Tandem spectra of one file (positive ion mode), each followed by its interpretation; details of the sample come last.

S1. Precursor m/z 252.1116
big peaks, > 30 % at m/z 136.0624 [C5H6N5+]; 137.0476.
mid-size peaks, 5–30 % at m/z 112.9943; 117.0534; 150.0591; 252.1119 [C10H14N5O3+ (precursor)].
small peaks, ≤ 5 % at m/z 127.0517 [C5H7N2O2+]; 201.0213; 215.1094; 242.0004.
Result: Tentatively Deoxyadenosine, Nc1ncnc2c1ncn2C1CC(O)C(CO)O1 (C10H13N5O3, [M+H]+). (p = 0.51). RT 41 s.
Structure candidates for C10H13N5O3 [M+H]+, most likely first: Deoxyadenosine, Nc1ncnc2c1ncn2C1CC(O)C(CO)O1, p=0.51; cordycepin, Nc1ncnc2c1ncn2C1OC(CO)CC1O, p=0.10; 5'-deoxyadenosine, CC1OC(n2cnc3c(N)ncnc32)C(O)C1O, p=0.07; something else, p=0.32

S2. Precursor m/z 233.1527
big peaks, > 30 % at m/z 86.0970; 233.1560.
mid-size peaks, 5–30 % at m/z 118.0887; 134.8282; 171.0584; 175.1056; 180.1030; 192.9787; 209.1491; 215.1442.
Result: Low-mass fragments fit 86.0970 C5H12N+. RT 45 s.

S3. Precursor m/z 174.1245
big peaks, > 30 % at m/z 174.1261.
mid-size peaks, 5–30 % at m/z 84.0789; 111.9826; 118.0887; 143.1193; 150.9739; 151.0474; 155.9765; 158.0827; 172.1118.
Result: Ion formula probably C7H16N3O2+. A better scan would help confirm this. RT 48 s.

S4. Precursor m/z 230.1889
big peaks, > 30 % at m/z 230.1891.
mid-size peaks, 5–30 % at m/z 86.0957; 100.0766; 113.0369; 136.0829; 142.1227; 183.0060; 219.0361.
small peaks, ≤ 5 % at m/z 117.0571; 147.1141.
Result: Ion formula probably C11H24N3O2+. A better scan would help confirm this. RT 45 s.

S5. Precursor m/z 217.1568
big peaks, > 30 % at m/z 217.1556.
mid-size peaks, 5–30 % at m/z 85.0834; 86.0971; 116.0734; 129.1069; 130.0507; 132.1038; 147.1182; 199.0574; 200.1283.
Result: Ion formula probably C10H21N2O3+. A better scan would help confirm this. RT 43 s.

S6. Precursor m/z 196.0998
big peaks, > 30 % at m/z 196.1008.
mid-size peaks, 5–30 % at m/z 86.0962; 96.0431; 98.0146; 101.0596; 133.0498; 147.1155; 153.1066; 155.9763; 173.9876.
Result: Low-mass fragments fit 86.0962 C5H12N+. RT 47 s.

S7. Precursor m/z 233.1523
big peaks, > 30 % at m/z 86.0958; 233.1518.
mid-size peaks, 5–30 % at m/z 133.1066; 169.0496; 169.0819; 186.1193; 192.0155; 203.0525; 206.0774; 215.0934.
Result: Ion formula probably C10H21N2O4+. A better scan would help confirm this. RT 39 s.

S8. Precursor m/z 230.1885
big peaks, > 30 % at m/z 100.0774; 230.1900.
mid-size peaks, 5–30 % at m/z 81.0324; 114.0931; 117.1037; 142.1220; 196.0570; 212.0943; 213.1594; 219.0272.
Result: Low-mass fragments fit 117.1037 C5H13N2O+, 114.0931 C6H12NO+, 100.0774 C5H10NO+. RT 43 s.

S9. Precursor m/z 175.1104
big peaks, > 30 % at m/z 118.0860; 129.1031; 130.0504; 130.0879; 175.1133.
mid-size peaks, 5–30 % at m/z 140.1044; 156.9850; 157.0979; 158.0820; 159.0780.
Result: Losses from the precursor: CH3NO to 130.0879. Low-mass fragments fit 130.0879 C6H12NO2+. RT 35 s.

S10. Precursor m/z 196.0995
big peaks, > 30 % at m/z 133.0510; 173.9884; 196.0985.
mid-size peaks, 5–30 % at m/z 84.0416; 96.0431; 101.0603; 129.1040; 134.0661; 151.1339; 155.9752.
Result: No annotation. RT 46 s.

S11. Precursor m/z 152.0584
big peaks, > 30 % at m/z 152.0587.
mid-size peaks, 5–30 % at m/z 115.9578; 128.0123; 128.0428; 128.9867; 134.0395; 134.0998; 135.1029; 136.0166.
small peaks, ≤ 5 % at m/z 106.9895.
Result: Ion formula C5H6N5O+; adduct and structure open. A better scan would help confirm this. RT 48 s.

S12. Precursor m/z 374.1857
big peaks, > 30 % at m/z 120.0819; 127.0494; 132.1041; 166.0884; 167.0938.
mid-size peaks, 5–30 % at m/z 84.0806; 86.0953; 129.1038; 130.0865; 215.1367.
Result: Low-mass fragments fit 166.0884 C9H12NO2+, 129.1038 C6H13N2O+, 120.0819 C8H10N+, 84.0806 C5H10N+. RT 38 s.

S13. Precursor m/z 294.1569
big peaks, > 30 % at m/z 120.0822 [C8H10N+]; 230.1405 [C11H20NO4+]; 276.1142; 276.1478 [C12H22NO6+].
mid-size peaks, 5–30 % at m/z 132.1040; 138.0552 [C7H8NO2+]; 166.0884 [C9H12NO2+]; 186.0814; 212.1277 [C11H18NO3+]; 258.1335 [C12H20NO5+].
Result: Ion formula probably C12H24NO7+. (p = 0.57). RT 40 s.

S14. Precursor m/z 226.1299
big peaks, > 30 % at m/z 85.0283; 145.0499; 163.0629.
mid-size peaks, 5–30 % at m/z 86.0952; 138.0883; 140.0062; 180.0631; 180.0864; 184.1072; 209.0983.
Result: Ion formula probably C8H20NO6+. RT 37 s.

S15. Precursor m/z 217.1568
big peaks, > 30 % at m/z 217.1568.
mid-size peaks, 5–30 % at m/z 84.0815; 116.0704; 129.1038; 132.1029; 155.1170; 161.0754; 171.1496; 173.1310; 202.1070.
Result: Ion formula probably C10H21N2O3+. A better scan would help confirm this. RT 41 s.

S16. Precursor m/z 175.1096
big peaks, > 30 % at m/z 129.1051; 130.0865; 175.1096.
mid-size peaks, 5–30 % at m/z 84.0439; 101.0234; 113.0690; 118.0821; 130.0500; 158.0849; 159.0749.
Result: Ion formula C7H15N2O3+; adduct and structure open. A better scan would help confirm this. RT 36 s.

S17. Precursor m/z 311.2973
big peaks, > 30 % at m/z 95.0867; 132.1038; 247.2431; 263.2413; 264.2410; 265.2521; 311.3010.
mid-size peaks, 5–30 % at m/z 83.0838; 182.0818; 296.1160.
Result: Low-mass fragments fit 95.0867 C7H11+. RT 40 s.

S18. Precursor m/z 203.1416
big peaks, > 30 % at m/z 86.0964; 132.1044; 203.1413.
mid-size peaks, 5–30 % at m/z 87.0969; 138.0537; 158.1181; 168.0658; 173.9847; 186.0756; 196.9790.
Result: Unassigned. RT 39 s.

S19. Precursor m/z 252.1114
big peaks, > 30 % at m/z 136.0633 [C5H6N5+]; 137.0471 [C5H5N4O+].
mid-size peaks, 5–30 % at m/z 252.1144.
small peaks, ≤ 5 % at m/z 86.0947; 110.0288; 142.1097; 144.0669; 157.1082; 182.0885; 239.1136.
Result: C10H14N5O3+; most likely C10H13N5O3 as [M+H]+. No structure assigned. (p = 0.86). RT 42 s.
Structure candidates for C10H13N5O3 [M+H]+, most likely first: cordycepin, Nc1ncnc2c1ncn2C1OC(CO)CC1O, p=0.26; something else, p=0.74

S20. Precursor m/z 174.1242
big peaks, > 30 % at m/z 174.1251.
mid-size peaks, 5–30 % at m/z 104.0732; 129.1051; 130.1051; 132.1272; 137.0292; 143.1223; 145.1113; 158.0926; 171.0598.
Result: Ion formula probably C7H16N3O2+. A better scan would help confirm this. RT 47 s.

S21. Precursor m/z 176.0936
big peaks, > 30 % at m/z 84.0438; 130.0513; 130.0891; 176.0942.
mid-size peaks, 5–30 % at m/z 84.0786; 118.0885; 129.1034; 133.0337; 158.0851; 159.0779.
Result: Ion formula probably C7H14NO4+. RT 38 s.

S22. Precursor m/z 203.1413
big peaks, > 30 % at m/z 86.0960 [C5H12N+]; 132.1030 [C6H14NO2+]; 203.1413 [C9H19N2O3+ (precursor)].
mid-size peaks, 5–30 % at m/z 114.0587; 129.1023 [C6H13N2O+]; 138.0550; 157.1349 [C8H17N2O+]; 158.1198; 172.1098; 185.1035.
Result: C9H19N2O3+; most likely C9H18N2O3 as [M+H]+. No structure assigned. Likely class: Carboxylic acids and derivatives. (p = 0.82). RT 48 s.
Structure candidates for C9H18N2O3 [M+H]+, most likely first: Ala-Ile, CCC(C)C(NC(=O)C(C)N)C(=O)O, p=0.06; Ala-Leu, CC(C)CC(NC(=O)C(C)N)C(=O)O, p=0.06; something else, p=0.88

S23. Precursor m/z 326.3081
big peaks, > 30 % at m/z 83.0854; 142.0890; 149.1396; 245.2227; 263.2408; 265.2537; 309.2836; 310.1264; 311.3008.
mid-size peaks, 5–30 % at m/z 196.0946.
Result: Ion formula probably C20H40NO2+. Much of the strong signal is not assigned to this ion. RT 46 s.

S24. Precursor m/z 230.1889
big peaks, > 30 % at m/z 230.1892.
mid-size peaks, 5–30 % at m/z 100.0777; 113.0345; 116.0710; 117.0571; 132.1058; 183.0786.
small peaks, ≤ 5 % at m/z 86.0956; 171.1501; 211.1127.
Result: Ion formula probably C11H24N3O2+. A better scan would help confirm this. RT 43 s.

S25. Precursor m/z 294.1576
big peaks, > 30 % at m/z 166.0898; 276.1461 [C12H22NO6+].
mid-size peaks, 5–30 % at m/z 120.0814 [C8H10N+]; 132.1035 [C6H14NO2+]; 138.0538; 186.0803; 212.1291 [C11H18NO3+]; 230.1410 [C11H20NO4+]; 258.1340 [C12H20NO5+]; 277.1537.
Result: Ion formula probably C12H24NO7+. A better scan would help confirm this. (p = 0.84). RT 35 s.

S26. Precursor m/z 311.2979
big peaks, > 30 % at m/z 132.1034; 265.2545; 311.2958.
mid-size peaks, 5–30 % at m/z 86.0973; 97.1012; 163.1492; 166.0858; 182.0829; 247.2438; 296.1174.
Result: Low-mass fragments fit 97.1012 C7H13+, 86.0973 C5H12N+. RT 39 s.

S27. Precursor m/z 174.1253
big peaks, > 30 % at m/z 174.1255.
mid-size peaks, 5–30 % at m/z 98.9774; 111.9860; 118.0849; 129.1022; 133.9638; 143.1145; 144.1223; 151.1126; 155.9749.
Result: Ion formula probably C7H16N3O2+. A better scan would help confirm this. RT 45 s.

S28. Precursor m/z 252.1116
big peaks, > 30 % at m/z 136.0626 [C5H6N5+]; 137.0468 [C5H5N4O+]; 252.1128 [C10H14N5O3+ (precursor)].
mid-size peaks, 5–30 % at m/z 86.0958; 99.0430; 182.0848; 226.8542; 229.0203.
small peaks, ≤ 5 % at m/z 127.0490; 176.0353.
Result: Tentatively Deoxyadenosine, Nc1ncnc2c1ncn2C1CC(O)C(CO)O1 (C10H13N5O3, [M+H]+). A better scan would help confirm this. (p = 0.51). RT 40 s.
Structure candidates for C10H13N5O3 [M+H]+, most likely first: Deoxyadenosine, Nc1ncnc2c1ncn2C1CC(O)C(CO)O1, p=0.51; cordycepin, Nc1ncnc2c1ncn2C1OC(CO)CC1O, p=0.09; 5'-deoxyadenosine, CC1OC(n2cnc3c(N)ncnc32)C(O)C1O, p=0.06; something else, p=0.34

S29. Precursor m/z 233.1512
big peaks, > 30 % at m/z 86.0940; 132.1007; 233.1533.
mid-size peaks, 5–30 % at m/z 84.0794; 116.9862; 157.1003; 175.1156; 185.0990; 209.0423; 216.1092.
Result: Not annotated. RT 48 s.

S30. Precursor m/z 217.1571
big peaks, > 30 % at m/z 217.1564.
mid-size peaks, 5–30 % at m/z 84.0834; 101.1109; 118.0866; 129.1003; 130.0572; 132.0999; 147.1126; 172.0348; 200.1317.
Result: Ion formula probably C10H21N2O3+. A better scan would help confirm this. RT 44 s.

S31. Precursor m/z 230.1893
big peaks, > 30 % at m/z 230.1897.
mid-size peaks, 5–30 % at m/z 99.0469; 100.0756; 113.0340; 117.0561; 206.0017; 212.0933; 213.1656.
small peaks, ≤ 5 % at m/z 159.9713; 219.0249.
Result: Not annotated. RT 44 s.

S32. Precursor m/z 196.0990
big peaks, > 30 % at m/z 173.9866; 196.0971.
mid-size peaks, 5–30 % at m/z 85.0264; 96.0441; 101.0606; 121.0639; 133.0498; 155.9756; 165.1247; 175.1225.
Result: Ion formula probably C10H14NO3+. A better scan would help confirm this. RT 49 s.

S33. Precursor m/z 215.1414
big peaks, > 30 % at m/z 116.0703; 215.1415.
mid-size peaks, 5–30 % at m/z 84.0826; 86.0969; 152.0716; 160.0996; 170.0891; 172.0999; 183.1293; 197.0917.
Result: Ion formula probably C10H19N2O3+. A better scan would help confirm this. RT 40 s.

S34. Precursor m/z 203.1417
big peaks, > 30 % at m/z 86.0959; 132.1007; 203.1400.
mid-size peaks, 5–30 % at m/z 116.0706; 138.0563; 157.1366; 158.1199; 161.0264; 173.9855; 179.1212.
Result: Losses from the precursor: CH3NO to 158.1199, CH2O2 to 157.1366. RT 44 s.

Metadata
Organism: Mus musculus
Instrument: maXis
Method: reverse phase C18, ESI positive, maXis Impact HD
Genotype: Cd8a knockout
Strain: C57Bl/6
Treatment: normal chow diet
Extract: ethanol-water (9:1)
Time: 11 months
Antibiotics: none
Material: feces
Health: NASH, adenomas, CD8KO
Title: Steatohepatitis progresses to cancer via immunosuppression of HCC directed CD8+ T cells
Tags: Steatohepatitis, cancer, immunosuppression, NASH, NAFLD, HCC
